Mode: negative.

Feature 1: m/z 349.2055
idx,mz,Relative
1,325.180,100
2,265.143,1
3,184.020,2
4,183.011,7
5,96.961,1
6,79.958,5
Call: Ion formula probably C17H33O5S-. Another ion of the same compound would help confirm this. Much of the strong signal is not assigned to this ion. Retention time: 0.4 min.

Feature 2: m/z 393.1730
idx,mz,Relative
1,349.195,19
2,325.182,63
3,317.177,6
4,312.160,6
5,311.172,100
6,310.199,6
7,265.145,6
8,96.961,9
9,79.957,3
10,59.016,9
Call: Ion formula probably C19H30NaO5S-. Another ion of the same compound would help confirm this. Much of the strong signal is not assigned to this ion. Retention time: 0.4 min.

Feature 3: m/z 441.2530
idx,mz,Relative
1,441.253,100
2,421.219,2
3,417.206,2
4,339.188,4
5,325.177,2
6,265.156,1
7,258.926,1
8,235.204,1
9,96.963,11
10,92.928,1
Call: Ion formula probably C20H41O8S-. Another ion of the same compound would help confirm this. Retention time: 0.4 min.

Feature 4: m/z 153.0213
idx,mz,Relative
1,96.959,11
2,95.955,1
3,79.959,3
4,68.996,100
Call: Composition C4H9O4S-; not identified further. A better scan would help confirm this. Much of the strong signal is not assigned to this ion. Retention time: 0.4 min.

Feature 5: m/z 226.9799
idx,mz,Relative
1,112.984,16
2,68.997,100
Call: Composition C4HF6O4-; not identified further. A better scan would help confirm this. Retention time: 0.4 min.
Candidates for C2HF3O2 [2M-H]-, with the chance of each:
  Trifluoroacetic acid, O=C(O)C(F)(F)F, p=0.30
  other, p=0.70
Annotated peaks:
  112.984 C2F3O2- loss of C2HF3O2

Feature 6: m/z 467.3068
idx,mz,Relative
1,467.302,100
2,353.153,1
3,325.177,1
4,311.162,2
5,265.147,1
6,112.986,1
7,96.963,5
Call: Ion formula probably C27H45O4S-. The selected precursor is its M+2 isotope peak. Retention time: 0.4 min.

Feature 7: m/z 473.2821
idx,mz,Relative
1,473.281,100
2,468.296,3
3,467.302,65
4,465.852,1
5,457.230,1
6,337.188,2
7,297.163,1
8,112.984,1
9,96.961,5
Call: Ion formula probably C28H42O4P-. A better scan would help confirm this. Retention time: 0.4 min.

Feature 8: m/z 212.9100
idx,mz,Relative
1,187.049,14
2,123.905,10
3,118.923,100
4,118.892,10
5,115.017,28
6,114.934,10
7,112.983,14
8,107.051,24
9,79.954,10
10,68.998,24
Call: Likely inorganic or metal-containing ion. A better scan would help confirm this. Retention time: 0.5 min.

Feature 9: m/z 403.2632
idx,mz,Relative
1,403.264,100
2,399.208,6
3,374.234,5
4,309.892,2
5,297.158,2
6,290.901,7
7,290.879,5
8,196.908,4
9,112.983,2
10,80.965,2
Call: Ion formula probably C20H39N2O4S-. Another ion of the same compound would help confirm this. Retention time: 0.5 min.

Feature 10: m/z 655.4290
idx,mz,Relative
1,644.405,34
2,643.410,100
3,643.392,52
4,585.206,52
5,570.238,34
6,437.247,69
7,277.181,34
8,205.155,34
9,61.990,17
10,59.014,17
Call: Ion formula probably C39H59O8-. A better scan would help confirm this. Retention time: 0.5 min.

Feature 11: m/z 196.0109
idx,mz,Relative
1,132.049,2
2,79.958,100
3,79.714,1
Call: C5H10NO3S2-; most likely C5H11NO3S2 as [M-H]-. No structure assigned. Retention time: 0.5 min.
Candidates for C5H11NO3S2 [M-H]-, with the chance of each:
  CCN(CC)C(=S)S(=O)(=O)O (in silico), p=0.15
  other, p=0.85

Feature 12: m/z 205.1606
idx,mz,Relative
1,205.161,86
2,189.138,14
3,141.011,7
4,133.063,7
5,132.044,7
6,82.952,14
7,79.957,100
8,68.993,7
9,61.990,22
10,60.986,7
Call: Composition C14H21O-; not identified further. A better scan would help confirm this. Much of the strong signal is not assigned to this ion. Retention time: 0.5 min.

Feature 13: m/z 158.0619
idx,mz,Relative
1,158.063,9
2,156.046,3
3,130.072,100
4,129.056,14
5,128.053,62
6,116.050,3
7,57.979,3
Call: C10H8NO-; most likely C10H9NO as [M-H]-. No structure assigned. Much of the strong signal is not assigned to this ion. Retention time: 0.5 min.

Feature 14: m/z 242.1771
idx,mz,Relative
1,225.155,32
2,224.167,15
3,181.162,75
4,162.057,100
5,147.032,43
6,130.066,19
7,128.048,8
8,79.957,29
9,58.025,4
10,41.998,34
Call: C13H24NO3-; most likely C13H25NO3 as [M-H]-. No structure assigned. Much of the strong signal is not assigned to this ion. Retention time: 0.5 min.

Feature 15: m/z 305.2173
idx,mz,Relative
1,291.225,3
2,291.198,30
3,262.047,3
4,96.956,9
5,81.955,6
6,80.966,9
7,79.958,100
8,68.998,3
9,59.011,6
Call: No confident match or formula. Retention time: 0.5 min.

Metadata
Organism: Homo sapiens
Mass spectrometer: ABI Sciex 6600 TripleTOF
Material: Cultured cells
Strain: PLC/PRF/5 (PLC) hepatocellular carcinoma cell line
Genotype: circLARP2 knockout
Run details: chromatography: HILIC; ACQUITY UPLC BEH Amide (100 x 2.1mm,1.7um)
Project: A Mammalian Conserved Circular RNA CircLARP2 Regulates Hepatocellular Carcinoma Metastasis and Lipid Metabolism (Part 1)
Accession: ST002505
